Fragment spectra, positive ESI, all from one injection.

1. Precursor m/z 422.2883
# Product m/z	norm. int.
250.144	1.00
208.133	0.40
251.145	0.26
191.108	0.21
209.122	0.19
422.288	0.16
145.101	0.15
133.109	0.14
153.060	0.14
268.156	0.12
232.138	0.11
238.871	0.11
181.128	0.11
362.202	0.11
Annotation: Tentative composition C24H40NO5+. RT = 8.0 min.
Fragment ions: m/z 145.101 C11H13+; m/z 191.108 C12H15O2+; m/z 208.133 C12H18NO2+; m/z 250.144 C14H20NO3+; m/z 268.156 C14H22NO4+; m/z 422.288 precursor

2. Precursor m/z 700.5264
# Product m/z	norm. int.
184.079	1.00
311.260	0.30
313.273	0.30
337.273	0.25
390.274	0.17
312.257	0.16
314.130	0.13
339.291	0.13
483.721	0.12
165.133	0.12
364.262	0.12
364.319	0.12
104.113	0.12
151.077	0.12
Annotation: Tentative composition C39H75NO7P+. RT = 8.8 min

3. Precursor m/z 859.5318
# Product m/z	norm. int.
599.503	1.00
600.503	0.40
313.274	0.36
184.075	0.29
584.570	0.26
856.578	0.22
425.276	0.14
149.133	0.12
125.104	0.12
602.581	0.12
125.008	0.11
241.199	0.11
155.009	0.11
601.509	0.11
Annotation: Ion C45H80O13P+, likely [M+H]+ of C45H79O13P; structure open. Class: Glycerophospholipids. RT = 8.7 min.
Fragment ions: m/z 125.008 C2H5O6+; m/z 149.133 C11H17+; m/z 313.274 C19H37O3+; m/z 425.276 C20H41O9+; m/z 599.503 C39H67O4+

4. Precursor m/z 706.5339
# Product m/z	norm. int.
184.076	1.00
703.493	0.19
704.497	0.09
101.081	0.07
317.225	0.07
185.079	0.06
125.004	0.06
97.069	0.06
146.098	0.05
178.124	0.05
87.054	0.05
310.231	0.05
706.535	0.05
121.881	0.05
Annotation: Probably PC 30:0, C38H76NO8P, as [M+H]+. RT = 9.6 min.
Fragment ions: m/z 184.076 C12H10NO+; m/z 706.535 precursor

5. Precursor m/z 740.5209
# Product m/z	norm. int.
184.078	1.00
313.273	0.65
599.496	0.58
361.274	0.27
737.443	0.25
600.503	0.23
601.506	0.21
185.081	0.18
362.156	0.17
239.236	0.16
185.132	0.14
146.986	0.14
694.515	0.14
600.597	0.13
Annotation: Ion formula C41H75NO8P+; adduct and structure open. RT = 9.6 min

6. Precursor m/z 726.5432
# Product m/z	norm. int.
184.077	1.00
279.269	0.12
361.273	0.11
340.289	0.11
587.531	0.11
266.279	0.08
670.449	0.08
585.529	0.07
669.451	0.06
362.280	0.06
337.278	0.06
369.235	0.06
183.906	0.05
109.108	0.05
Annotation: Ion formula C41H77NO7P+; adduct and structure open. RT = 7.7 min

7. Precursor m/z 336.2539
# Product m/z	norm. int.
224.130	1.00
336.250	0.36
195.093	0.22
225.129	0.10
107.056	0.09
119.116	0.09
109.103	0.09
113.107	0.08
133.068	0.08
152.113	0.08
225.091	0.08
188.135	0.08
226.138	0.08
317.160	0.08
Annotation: Ion formula C20H34NO3+; adduct and structure open. RT = 8.6 min

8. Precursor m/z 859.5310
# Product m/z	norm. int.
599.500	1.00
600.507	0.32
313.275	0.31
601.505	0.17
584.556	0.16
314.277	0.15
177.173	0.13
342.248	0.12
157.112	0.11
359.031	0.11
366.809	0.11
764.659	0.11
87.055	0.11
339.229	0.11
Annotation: Ion C45H80O13P+, likely [M+H]+ of C45H79O13P; structure open. Class: Glycerophospholipids. RT = 7.6 min.
Fragment ions: m/z 313.275 C19H37O3+; m/z 339.229 C16H36O5P+; m/z 359.031 C17H12O7P+; m/z 584.556 C40H72O2+•; m/z 599.500 C39H67O4+

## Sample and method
Species: Mus musculus
Acquired on: maXis
Study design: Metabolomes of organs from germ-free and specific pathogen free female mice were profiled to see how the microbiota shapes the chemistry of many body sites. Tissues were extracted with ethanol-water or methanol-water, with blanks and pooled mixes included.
This injection: genotype: specific pathogen free; extract: methanol-water (1:1); health: healthy; method: extraction methanol-water (1:1); C18 positive ESI; sex: female
Study: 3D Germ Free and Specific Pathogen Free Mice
